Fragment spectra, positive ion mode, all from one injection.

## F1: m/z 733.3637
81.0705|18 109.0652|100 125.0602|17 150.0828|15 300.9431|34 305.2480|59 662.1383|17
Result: Small ions: 125.0602 C7H9O2+, 109.0652 C7H9O+, 81.0705 C6H9+. No formula scored well. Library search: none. Eluted at 357 s. Collision energy 40.

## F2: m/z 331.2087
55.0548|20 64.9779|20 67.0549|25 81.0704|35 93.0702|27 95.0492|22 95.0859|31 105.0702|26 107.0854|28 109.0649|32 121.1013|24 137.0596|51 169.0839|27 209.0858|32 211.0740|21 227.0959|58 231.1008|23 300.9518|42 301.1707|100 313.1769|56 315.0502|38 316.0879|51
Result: Ion formula probably C13H27N6O4+. This spectrum alone may not be enough to confirm it. The spectrum may be mixed. Eluted at 357 s. Collision energy 40.

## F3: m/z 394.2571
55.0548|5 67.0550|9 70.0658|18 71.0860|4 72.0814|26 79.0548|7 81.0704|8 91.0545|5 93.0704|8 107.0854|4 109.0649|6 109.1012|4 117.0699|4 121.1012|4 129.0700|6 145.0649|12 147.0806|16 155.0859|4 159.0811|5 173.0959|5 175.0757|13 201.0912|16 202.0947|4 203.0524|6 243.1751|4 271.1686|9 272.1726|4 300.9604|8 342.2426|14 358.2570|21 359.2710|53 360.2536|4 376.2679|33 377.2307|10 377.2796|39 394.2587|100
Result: Ion formula probably C20H37NNaO5+. Another ion of the same compound would help confirm this. The spectrum may be mixed. Eluted at 357 s. Collision energy 40.

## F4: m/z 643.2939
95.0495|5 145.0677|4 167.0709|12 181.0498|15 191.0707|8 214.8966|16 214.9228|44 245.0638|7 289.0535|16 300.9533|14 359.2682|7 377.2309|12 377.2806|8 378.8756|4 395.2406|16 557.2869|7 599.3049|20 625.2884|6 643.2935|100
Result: Neutral losses: CO2 to 599.3049. Small ions: 95.0495 C6H7O+. No formula scored well. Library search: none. Eluted at 357 s. Collision energy 40.

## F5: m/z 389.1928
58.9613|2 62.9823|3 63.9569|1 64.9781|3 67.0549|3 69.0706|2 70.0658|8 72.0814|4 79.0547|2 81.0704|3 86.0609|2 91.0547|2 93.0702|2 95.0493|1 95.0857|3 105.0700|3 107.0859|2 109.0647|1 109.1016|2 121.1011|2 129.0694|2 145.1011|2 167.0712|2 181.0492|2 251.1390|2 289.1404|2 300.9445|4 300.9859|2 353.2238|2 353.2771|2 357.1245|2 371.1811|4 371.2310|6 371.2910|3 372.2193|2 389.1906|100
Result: Small ions: 167.0712 C9H11O3+, 145.1011 C11H13+, 121.1011 C9H13+, 109.1016 C8H13+, 107.0859 C8H11+, 105.0700 C8H9+, 95.0857 C7H11+, 95.0493 C6H7O+, 93.0702 C7H9+, 91.0547 C7H7+, 86.0609 C4H8NO+, 81.0704 C6H9+, 79.0547 C6H7+, 72.0814 C4H10N+, 70.0658 C4H8N+, 69.0706 C5H9+, 67.0549 C5H7+. Commonly read as 91.0547 (benzyl or tropylium), 70.0658 (proline immonium), though other structures fit. No formula scored well. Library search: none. The spectrum may be mixed. Eluted at 357 s. Collision energy 40.

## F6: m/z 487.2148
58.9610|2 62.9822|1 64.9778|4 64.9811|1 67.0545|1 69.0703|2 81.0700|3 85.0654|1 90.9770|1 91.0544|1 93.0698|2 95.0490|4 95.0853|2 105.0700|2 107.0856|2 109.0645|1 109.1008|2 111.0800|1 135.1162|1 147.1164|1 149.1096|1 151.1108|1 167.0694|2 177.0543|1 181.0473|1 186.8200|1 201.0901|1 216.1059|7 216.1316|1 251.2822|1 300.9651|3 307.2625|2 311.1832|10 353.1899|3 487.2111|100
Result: Neutral losses: C6H8O6 to 311.1832. Small ions: 109.1008 C8H13+, 107.0856 C8H11+, 105.0700 C8H9+, 95.0853 C7H11+, 93.0698 C7H9+, 91.0544 C7H7+, 85.0654 C5H9O+, 81.0700 C6H9+, 69.0703 C5H9+, 67.0545 C5H7+. No formula scored well. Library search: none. Eluted at 358 s. Collision energy 40.

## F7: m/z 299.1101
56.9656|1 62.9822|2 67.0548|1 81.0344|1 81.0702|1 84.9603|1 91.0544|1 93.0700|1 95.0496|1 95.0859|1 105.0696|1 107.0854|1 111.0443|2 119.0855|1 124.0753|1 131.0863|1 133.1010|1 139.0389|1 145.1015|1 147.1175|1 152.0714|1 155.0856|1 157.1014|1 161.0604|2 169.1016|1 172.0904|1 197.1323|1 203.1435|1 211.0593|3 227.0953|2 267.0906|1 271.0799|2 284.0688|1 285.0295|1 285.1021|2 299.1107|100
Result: Ion formula probably C12H20NaO7+. Eluted at 358 s. Collision energy 40.
Annotated peaks: 299.1107: precursor; 271.0799: C10H16NaO7+ loss of C2H4; 161.0604: C10H9O2+; 157.1014: C12H13+; 155.0856: C12H11+; 147.1175: C11H15+; 145.1015: C11H13+; 139.0389: C7H7O3+; 133.1010: C10H13+; 131.0863: C10H11+; 119.0855: C9H11+; 111.0443: C6H7O2+; 107.0854: C8H11+; 105.0696: C8H9+; 95.0859: C7H11+; 95.0496: C6H7O+; 93.0700: C7H9+; 91.0544: C7H7+; 81.0702: C6H9+; 81.0344: C5H5O+; 67.0548: C5H7+

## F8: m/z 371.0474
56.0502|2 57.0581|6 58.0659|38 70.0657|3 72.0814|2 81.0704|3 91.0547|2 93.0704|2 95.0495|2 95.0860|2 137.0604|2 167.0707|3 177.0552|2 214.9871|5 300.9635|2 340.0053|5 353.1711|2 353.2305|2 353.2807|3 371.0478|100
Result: Small ions: 93.0704 C7H9+, 81.0704 C6H9+, 72.0814 C4H10N+, 70.0657 C4H8N+, 58.0659 C3H8N+. Candidate ion formulas, none certain: C12H11N4O10+ (74% of fragment height); C13H15N4O5S2+ (80% of fragment height). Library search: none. The spectrum may be mixed. Eluted at 358 s. Collision energy 40.

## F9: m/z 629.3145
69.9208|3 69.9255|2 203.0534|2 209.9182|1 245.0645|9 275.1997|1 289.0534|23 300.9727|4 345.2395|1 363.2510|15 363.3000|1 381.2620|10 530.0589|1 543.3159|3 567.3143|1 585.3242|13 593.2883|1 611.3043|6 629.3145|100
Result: Likely formula C29H50O13 ([M+Na]+, ion C29H50NaO13+). Eluted at 358 s. Collision energy 40.
Annotated peaks: 629.3145: precursor; 611.3043: C29H48NaO12+ loss of H2O; 585.3242: C28H50NaO11+ loss of CO2; 567.3143: C28H48NaO10+ loss of CH2O3; 543.3159: C26H48NaO10+ loss of C3H2O3; 381.2620: C20H38NaO5+; 363.2510: C20H36NaO4+; 345.2395: C20H34NaO3+; 289.0534: C9H14NaO9+; 275.1997: C16H28NaO2+; 245.0645: C8H14NaO7+; 203.0534: C6H12NaO6+

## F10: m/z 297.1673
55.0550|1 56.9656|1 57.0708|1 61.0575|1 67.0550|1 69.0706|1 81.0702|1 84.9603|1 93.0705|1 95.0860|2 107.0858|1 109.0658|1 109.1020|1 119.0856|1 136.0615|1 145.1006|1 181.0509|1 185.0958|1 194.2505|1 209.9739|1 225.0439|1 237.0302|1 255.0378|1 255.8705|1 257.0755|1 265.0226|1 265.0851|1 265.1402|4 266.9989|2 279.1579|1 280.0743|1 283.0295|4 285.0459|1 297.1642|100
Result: Neutral losses: H2O to 279.1579. Small ions: 119.0856 C9H11+, 109.1020 C8H13+, 107.0858 C8H11+, 95.0860 C7H11+, 93.0705 C7H9+, 81.0702 C6H9+, 69.0706 C5H9+, 67.0550 C5H7+, 55.0550 C4H7+. No formula scored well. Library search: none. Eluted at 358 s. Collision energy 40.

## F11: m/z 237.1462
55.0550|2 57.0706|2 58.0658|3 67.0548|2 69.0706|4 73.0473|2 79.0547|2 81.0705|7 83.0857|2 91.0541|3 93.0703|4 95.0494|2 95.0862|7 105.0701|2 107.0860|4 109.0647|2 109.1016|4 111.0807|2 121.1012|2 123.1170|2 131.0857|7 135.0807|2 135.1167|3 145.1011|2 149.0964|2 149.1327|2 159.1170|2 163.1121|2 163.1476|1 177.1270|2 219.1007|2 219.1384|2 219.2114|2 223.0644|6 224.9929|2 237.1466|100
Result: Likely formula C12H22O3 ([M+Na]+, ion C12H22NaO3+). The spectrum may be mixed. Eluted at 358 s. Collision energy 40.
Annotated peaks: 237.1466: precursor; 177.1270: C12H17O+ loss of H5NaO2; 163.1121: C11H15O+ loss of CH7NaO2; 159.1170: C12H15+ loss of H7NaO3; 149.1327: C11H17+ loss of CH5NaO3; 149.0964: C10H13O+ loss of C2H9NaO2; 145.1011: C11H13+ loss of CH9NaO3; 135.1167: C10H15+; 135.0807: C9H11O+; 131.0857: C10H11+; 123.1170: C9H15+; 121.1012: C9H13+; 111.0807: C7H11O+; 109.1016: C8H13+; 109.0647: C7H9O+; 107.0860: C8H11+; 105.0701: C8H9+; 95.0862: C7H11+; 95.0494: C6H7O+; 93.0703: C7H9+; 91.0541: C7H7+; 83.0857: C6H11+; 81.0705: C6H9+; 79.0547: C6H7+; 69.0706: C5H9+; 67.0548: C5H7+; 57.0706: C4H9+; 55.0550: C4H7+

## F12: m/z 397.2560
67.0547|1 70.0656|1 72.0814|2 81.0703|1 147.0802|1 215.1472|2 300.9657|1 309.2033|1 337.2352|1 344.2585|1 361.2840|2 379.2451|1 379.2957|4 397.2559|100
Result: Neutral losses: C2H4O2 to 337.2352. Small ions: 81.0703 C6H9+, 72.0814 C4H10N+, 70.0656 C4H8N+, 67.0547 C5H7+. No formula scored well. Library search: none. Eluted at 359 s. Collision energy 40.

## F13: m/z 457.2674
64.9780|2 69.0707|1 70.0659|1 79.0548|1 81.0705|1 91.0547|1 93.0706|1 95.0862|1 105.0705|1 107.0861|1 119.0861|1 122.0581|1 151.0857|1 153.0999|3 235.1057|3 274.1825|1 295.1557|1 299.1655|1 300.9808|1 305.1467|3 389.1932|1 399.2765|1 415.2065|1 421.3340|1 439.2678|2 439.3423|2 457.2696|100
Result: Small ions: 119.0861 C9H11+, 107.0861 C8H11+, 105.0705 C8H9+, 95.0862 C7H11+, 93.0706 C7H9+, 91.0547 C7H7+, 81.0705 C6H9+, 79.0548 C6H7+, 70.0659 C4H8N+, 69.0707 C5H9+. Commonly read as 91.0547 (benzyl or tropylium), 70.0659 (proline immonium), though other structures fit. Candidate ion formulas, none certain: C24H38N2NaO5+ (63% of fragment height). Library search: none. Eluted at 359 s. Collision energy 40.

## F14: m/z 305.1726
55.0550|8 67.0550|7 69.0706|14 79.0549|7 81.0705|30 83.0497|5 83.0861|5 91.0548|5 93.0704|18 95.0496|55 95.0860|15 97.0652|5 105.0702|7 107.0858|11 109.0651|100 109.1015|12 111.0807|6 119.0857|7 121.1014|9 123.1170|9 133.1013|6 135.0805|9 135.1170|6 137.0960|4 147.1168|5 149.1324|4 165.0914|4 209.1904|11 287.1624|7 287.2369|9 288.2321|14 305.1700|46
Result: Likely formula C16H26O4 ([M+Na]+, ion C16H26NaO4+). The spectrum may be mixed. Eluted at 359 s. Collision energy 40.
Annotated peaks: 305.1700: precursor; 287.1624: C16H24NaO3+ loss of H2O; 209.1904: C14H25O+ loss of C2HNaO3; 165.0914: C10H13O2+; 149.1324: C11H17+; 147.1168: C11H15+; 137.0960: C9H13O+; 135.1170: C10H15+; 135.0805: C9H11O+; 133.1013: C10H13+; 123.1170: C9H15+; 121.1014: C9H13+; 119.0857: C9H11+; 111.0807: C7H11O+; 109.1015: C8H13+; 109.0651: C7H9O+; 107.0858: C8H11+; 105.0702: C8H9+; 97.0652: C6H9O+; 95.0860: C7H11+; 95.0496: C6H7O+; 93.0704: C7H9+; 91.0548: C7H7+; 83.0861: C6H11+; 83.0497: C5H7O+; 81.0705: C6H9+; 79.0549: C6H7+; 69.0706: C5H9+; 67.0550: C5H7+; 55.0550: C4H7+

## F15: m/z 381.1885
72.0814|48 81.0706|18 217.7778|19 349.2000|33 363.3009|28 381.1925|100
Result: Ion formula probably C18H30NaO7+. Another ion of the same compound would help confirm this. The spectrum may be mixed. Eluted at 359 s. Collision energy 40.

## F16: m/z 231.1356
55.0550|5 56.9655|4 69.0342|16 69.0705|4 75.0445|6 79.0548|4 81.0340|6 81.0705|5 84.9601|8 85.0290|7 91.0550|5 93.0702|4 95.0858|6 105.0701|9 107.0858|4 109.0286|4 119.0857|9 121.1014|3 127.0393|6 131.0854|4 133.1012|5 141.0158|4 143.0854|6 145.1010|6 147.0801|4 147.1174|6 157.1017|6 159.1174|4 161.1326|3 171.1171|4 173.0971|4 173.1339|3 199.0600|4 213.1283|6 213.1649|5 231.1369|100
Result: Small ions: 161.1326 C12H17+, 159.1174 C12H15+, 157.1017 C12H13+, 147.1174 C11H15+, 133.1012 C10H13+, 127.0393 C6H7O3+, 121.1014 C9H13+, 119.0857 C9H11+, 109.0286 C6H5O2+, 107.0858 C8H11+, 105.0701 C8H9+, 95.0858 C7H11+, 93.0702 C7H9+, 91.0550 C7H7+, 85.0290 C4H5O2+, 81.0705 C6H9+, 81.0340 C5H5O+, 79.0548 C6H7+, 75.0445 C3H7O2+, 69.0705 C5H9+, 69.0342 C4H5O+, 55.0550 C4H7+. Commonly read as 91.0550 (benzyl or tropylium), though other structures fit. Candidate ion formulas, none certain: C13H20NaO2+ (80% of fragment height). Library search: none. Eluted at 359 s. Collision energy 40.

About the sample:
Species: Triticum aestivum
Mass spectrometer: Thermo Q Exactive HF-X Orbitrap
Run details: extract: 80% methanol; material: grain; strain: Zhoumai 22; method: positive polarity, C18; chromatography: Reversed phase; Thermo Hypersil GOLD C18 (100 x 2.1mm, 1.9um); sample source: wheat grains
Dataset: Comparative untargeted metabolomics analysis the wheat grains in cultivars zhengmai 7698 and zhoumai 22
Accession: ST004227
